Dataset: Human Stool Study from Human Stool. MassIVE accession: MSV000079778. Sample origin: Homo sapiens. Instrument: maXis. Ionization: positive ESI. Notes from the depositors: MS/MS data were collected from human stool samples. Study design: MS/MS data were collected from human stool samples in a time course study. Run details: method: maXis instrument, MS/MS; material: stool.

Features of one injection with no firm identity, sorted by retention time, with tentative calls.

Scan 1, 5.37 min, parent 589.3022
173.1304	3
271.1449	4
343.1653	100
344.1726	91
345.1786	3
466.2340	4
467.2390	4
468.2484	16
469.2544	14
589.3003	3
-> Tentatively C=CC1=C(C)C(CC2=NC(=Cc3[nH]c(CC4NC(=O)C(C)=C4CC)c(C)c3CCC(=O)O)C(CCC(=O)O)=C2C)NC1=O (C33H40N4O6, [M+H]+). Likely class: Tetrapyrroles and derivatives.
Structure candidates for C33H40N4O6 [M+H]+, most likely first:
  C=CC1=C(C)C(CC2=NC(=Cc3[nH]c(CC4NC(=O)C(C)=C4CC)c(C)c3CCC(=O)O)C(CCC(=O)O)=C2C)NC1=O (0.53)
  not listed (0.47)

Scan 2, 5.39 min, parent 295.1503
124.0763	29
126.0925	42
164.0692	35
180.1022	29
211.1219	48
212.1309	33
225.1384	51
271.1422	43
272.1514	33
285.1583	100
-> Best ion formula, uncertain: C11H23N2O7+. The call may need more than this one scan. Some main peaks are unassigned, so the spectrum may be mixed.

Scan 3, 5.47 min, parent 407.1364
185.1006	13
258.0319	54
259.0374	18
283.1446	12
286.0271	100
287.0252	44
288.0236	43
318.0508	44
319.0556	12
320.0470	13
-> Composition C20H24ClN2O5+; not identified further. Some main peaks are unassigned, so the spectrum may be mixed.

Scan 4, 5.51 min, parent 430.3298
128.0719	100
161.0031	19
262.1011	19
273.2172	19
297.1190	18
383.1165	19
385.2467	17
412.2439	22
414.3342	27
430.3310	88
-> Best ion formula, uncertain: C27H44NO3+. Some main peaks are unassigned, so the spectrum may be mixed.

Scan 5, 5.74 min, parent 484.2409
126.0882	7
152.0720	11	C8H10NO2+
180.1002	6	C10H14NO2+
271.1437	17	C16H19N2O2+
275.0962	7
299.1372	11	C17H19N2O3+
331.1625	34	C18H23N2O4+
332.1626	8
359.1573	100	C19H23N2O5+
360.1623	19
-> Best ion formula, uncertain: C26H34N3O6+. A better scan would help confirm this.

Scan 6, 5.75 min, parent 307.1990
108.0802	10	C7H10N+
121.0871	6	C5H13O3+
122.0953	95	C8H12N+
123.1003	17
126.0902	9	C7H12NO+
164.1074	18	C10H14NO+
180.1007	7	C10H14NO2+
182.1156	100	C10H16NO2+
183.1204	11
247.1786	15	C15H23N2O+
-> Best ion formula, uncertain: C17H27N2O3+.

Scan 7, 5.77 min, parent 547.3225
182.1085	21
263.1700	21	C10H23N4O4+
272.1508	43
297.1553	28	C13H21N4O4+
298.1640	100
299.1737	19
422.2384	82
423.2433	24
531.3427	18
547.3276	63	precursor
-> Best ion formula, uncertain: C32H43N4O4+. A better scan would help confirm this.

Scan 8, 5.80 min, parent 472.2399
180.1005	16	C10H14NO2+
269.1259	23
287.1353	90
288.1390	18
329.1440	23
330.1317	34	C18H20NO5+
347.1571	100	C18H23N2O5+
348.1607	14
412.2198	43	C23H30N3O4+
472.2410	87	precursor
-> C25H34N3O6+; most likely C25H33N3O6 as [M+H]+. No structure assigned. Likely class: Tetrapyrroles and derivatives.
